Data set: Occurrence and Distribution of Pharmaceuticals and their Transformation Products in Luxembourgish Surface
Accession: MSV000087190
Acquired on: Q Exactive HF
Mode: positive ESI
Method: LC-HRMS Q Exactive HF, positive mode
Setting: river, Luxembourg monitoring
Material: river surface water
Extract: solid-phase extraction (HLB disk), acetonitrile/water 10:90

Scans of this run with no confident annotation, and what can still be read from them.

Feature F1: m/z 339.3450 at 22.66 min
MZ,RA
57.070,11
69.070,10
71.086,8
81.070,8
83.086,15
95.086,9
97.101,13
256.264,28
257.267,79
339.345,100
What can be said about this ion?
The ion is C22H44NO+. The selected precursor is its M+1 isotope peak.

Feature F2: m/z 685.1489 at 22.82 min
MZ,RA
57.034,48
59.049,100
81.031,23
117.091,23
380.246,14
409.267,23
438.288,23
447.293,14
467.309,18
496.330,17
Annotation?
Small ions: 117.091 C6H13O2+, 59.049 C3H7O+, 57.034 C3H5O+. Formula: undetermined. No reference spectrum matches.

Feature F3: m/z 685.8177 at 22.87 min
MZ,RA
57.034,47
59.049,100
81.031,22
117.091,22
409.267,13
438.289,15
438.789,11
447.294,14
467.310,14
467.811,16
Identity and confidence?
Small ions: 117.091 C6H13O2+, 59.049 C3H7O+, 57.034 C3H5O+. Formula: undetermined. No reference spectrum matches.

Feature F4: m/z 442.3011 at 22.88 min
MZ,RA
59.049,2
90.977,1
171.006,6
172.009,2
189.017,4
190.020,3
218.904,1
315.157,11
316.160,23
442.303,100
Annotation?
The ion is C26H42NaO4+. The selected precursor is its M+1 isotope peak.

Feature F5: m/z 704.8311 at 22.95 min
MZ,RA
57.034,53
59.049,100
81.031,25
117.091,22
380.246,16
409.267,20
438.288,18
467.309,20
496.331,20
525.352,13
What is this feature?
Small ions: 117.091 C6H13O2+, 59.049 C3H7O+, 57.034 C3H5O+. Formula: undetermined. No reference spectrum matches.

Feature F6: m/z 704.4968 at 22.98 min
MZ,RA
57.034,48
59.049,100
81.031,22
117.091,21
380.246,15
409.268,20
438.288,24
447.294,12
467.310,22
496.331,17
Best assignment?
Small ions: 117.091 C6H13O2+, 59.049 C3H7O+, 57.034 C3H5O+. Formula: undetermined. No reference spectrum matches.

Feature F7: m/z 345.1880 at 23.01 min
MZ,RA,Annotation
55.942,1,
62.982,1,
219.219,1,
227.982,1,
252.758,1,
273.168,26,C12H26NaO5+ loss of C3H4O2
313.175,2,
345.188,100,C15H30NaO7+ (precursor)
Annotation?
[M+Na]+ of C15H30O7; a weak lead is CCCCOCCOCCOCCOCCOCCC(=O)O or something close to it.
Chance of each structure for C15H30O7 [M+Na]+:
CCCCOCCOCCOCCOCCOCCC(=O)O 30%
CC(O)COC(C)COC(C)COC(C)COCCC(=O)O 4%
something else 66%

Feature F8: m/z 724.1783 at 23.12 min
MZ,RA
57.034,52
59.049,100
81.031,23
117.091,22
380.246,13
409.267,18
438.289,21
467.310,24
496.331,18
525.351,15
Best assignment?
Small ions: 117.091 C6H13O2+, 59.049 C3H7O+, 57.034 C3H5O+. Formula: undetermined. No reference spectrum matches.

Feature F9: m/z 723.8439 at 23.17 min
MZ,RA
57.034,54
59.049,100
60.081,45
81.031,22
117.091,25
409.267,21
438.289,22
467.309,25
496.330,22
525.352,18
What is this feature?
Small ions: 117.091 C6H13O2+, 60.081 C3H10N+, 59.049 C3H7O+, 57.034 C3H5O+. Formula: undetermined. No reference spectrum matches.

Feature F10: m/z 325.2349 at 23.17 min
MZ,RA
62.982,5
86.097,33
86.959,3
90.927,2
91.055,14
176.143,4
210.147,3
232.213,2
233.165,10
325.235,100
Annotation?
Small ions: 91.055 C7H7+, 86.097 C5H12N+. Possible markers: 91.055 (benzyl or tropylium), 86.097 (leucine or isoleucine immonium). Formula: undetermined. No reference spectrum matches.

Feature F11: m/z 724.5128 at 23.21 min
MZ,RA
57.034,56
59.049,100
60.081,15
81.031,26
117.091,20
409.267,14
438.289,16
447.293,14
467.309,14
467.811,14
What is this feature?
Small ions: 117.091 C6H13O2+, 60.081 C3H10N+, 59.049 C3H7O+, 57.034 C3H5O+. Formula: undetermined. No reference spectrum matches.

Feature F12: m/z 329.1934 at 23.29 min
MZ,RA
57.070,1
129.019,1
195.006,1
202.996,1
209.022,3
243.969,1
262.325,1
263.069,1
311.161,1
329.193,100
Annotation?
Small ions: 129.019 C5H5O4+, 57.070 C4H9+. Formula: undetermined. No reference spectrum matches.

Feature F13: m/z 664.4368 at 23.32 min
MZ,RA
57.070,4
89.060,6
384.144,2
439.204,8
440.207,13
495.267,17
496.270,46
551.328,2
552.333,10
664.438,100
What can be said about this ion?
Small ions: 89.060 C4H9O2+, 57.070 C4H9+. Formula: undetermined. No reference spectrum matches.

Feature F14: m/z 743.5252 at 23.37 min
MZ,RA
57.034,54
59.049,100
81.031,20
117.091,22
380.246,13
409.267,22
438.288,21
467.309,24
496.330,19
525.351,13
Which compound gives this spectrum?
Small ions: 117.091 C6H13O2+, 59.049 C3H7O+, 57.034 C3H5O+. Formula: undetermined. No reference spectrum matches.

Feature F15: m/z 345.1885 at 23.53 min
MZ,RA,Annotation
58.913,1,
62.982,1,
120.966,1,
130.114,1,
164.164,1,
192.123,1,
241.058,1,
273.168,27,C12H26NaO5+ loss of C3H4O2
313.175,1,
345.188,100,C15H30NaO7+ (precursor)
What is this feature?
[M+Na]+ of C15H30O7; a weak lead is CCCCOCCOCCOCCOCCOCCC(=O)O or something close to it.
Chance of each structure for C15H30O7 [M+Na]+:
CCCCOCCOCCOCCOCCOCCC(=O)O 30%
CC(O)COC(C)COC(C)COC(C)COCCC(=O)O 4%
something else 66%

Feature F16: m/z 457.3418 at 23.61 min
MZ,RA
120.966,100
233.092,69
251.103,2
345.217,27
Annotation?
[M+Na]+ of C24H51O4P, probably Tris(2-ethylhexyl)phosphate, CCCCC(CC)COP(=O)(OCC(CC)CCCC)OCC(CC)CCCC.

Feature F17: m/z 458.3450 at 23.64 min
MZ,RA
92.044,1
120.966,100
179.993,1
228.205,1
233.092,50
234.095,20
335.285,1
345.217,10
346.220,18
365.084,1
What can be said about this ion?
Tentative composition C24H51NaO4P+. The selected precursor is its M+1 isotope peak.

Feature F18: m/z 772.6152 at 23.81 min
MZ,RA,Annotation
57.070,24,C4H9+
71.086,25,C5H11+
73.065,7,C4H9O+
85.101,18,C6H13+
87.044,10,C4H7O2+
89.060,100,C4H9O2+
97.101,7,C7H13+
117.091,6,C6H13O2+
133.086,40,C6H13O3+
177.113,7,C8H17O4+
What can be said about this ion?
[M+NH4]+ of C40H82O12; a weak lead is CCCCCCCCCCCCCCCCCCOCCOCCOCCOCCOCCOCCOCCOCCOCCOCCOCCO or something close to it. Likely class: Organooxygen compounds.
Chance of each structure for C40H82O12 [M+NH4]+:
CCCCCCCCCCCCCCCCCCOCCOCCOCCOCCOCCOCCOCCOCCOCCOCCOCCO 35%
something else 65%

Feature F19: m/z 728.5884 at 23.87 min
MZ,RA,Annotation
57.070,22,C4H9+
71.086,23,C5H11+
73.065,9,C4H9O+
83.086,6,C6H11+
85.101,18,C6H13+
87.044,6,C4H7O2+
89.060,100,
133.086,40,
177.112,8,
236.149,6,C10H22NO5+
Best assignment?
[M+NH4]+ of C38H78O11; a weak lead is CCCCCCCCCCCCCCCCCCOCCOCCOCCOCCOCCOCCOCCOCCOCCOCCO or something close to it.
Chance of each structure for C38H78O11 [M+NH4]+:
CCCCCCCCCCCCCCCCCCOCCOCCOCCOCCOCCOCCOCCOCCOCCOCCO 40%
something else 60%

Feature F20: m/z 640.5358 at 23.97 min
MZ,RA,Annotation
57.070,19,C4H9+
71.086,23,C5H11+
73.065,7,C4H9O+
85.101,18,C6H13+
87.044,4,C4H7O2+
89.060,100,
97.101,6,C7H13+
99.117,4,C7H15+
133.086,41,
177.113,10,
Annotation?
[M+NH4]+ of C34H70O9; a weak lead is CCCCCCCCCCCCCCCCCCOCCOCCOCCOCCOCCOCCOCCOCCO or something close to it. Likely class: Organooxygen compounds.
Chance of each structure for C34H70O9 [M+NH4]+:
CCCCCCCCCCCCCCCCCCOCCOCCOCCOCCOCCOCCOCCOCCO 37%
something else 63%

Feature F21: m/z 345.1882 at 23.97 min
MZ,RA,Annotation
51.977,1,
54.989,1,
62.982,1,
140.033,1,
142.939,1,
200.073,1,
229.224,1,
273.168,30,C12H26NaO5+ loss of C3H4O2
345.188,100,C15H30NaO7+ (precursor)
Annotation?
Likely formula C15H30O7 ([M+Na]+, ion C15H30NaO7+). This scan alone may not settle the call.
Chance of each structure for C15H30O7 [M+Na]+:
CCCCOCCOCCOCCOCCOCCC(=O)O 44%
CC(O)COC(C)COC(C)COC(C)COCCC(=O)O 3%
something else 53%

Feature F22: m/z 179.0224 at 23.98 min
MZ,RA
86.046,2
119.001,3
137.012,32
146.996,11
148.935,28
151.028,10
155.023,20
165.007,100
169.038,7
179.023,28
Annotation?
Probably not a sample metabolite as such: calcium adduct ion, CaC4H11O5+. This scan alone may not settle the call.

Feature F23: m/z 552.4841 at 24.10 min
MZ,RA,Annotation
57.070,41,C4H9+
69.070,11,C5H9+
71.086,48,C5H11+
83.086,10,C6H11+
85.101,30,C6H13+
89.060,100,
95.086,14,C7H11+
97.101,8,C7H13+
109.101,9,C8H13+
133.086,42,
What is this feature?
[M+NH4]+ of C30H62O7; a weak lead is CCCCCCCCCCCCCCCCCCOCCOCCOCCOCCOCCOCCO or something close to it. Likely class: Organooxygen compounds.
Chance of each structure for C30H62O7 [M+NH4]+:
CCCCCCCCCCCCCCCCCCOCCOCCOCCOCCOCCOCCO 63%
something else 37%

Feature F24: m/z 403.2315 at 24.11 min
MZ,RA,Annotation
106.905,2,
178.946,2,
267.097,3,
284.267,2,
331.173,4,C14H28NaO7+ loss of C4H8O
331.210,36,C15H32NaO6+ loss of C3H4O2
376.222,2,
403.231,100,C18H36NaO8+ (precursor)
What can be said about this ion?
Tentative composition C18H36NaO8+. This scan alone may not settle the call.

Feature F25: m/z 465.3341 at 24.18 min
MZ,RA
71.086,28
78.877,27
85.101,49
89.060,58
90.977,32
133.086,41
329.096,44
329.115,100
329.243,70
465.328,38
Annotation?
Tentative composition C26H50KO4+. Another ion of the same compound would help confirm this.

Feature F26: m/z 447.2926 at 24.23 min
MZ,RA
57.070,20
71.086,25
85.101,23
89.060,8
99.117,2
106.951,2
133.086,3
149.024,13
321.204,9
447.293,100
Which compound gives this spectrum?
Small ions: 133.086 C6H13O3+, 99.117 C7H15+, 89.060 C4H9O2+, 85.101 C6H13+, 71.086 C5H11+, 57.070 C4H9+. Possible markers: 89.060 (polyethylene glycol unit). Candidate ion formulas, none certain: C21H44NaO8+ 0.49. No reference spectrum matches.

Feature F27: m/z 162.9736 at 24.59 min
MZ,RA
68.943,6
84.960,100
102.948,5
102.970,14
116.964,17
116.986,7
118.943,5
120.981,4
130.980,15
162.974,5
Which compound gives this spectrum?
Reads as inorganic or metal-containing ion.

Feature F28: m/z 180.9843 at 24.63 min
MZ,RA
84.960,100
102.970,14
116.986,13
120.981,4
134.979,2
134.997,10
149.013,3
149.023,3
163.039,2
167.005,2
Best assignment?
Reads as inorganic or metal-containing ion.

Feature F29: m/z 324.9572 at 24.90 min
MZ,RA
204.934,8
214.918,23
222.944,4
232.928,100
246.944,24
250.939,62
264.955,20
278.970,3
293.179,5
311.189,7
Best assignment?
Reads as inorganic or metal-containing ion.

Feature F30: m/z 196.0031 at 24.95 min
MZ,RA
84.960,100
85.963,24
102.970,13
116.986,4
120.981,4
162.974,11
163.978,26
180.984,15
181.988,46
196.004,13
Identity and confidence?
Reads as inorganic or metal-containing ion.

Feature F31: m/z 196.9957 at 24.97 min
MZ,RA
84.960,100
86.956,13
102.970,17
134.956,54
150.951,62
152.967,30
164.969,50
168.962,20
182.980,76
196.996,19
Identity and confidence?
Reads as inorganic or metal-containing ion.

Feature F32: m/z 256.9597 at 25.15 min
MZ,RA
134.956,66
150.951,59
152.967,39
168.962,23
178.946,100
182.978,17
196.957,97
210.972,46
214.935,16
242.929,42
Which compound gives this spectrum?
Reads as inorganic or metal-containing ion.

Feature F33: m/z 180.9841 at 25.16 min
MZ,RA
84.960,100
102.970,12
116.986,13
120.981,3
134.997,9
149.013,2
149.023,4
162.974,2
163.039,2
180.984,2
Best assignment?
Reads as inorganic or metal-containing ion.

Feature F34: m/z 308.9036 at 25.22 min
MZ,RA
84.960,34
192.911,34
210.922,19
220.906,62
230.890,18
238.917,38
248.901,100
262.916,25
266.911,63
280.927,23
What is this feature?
Reads as inorganic or metal-containing ion.
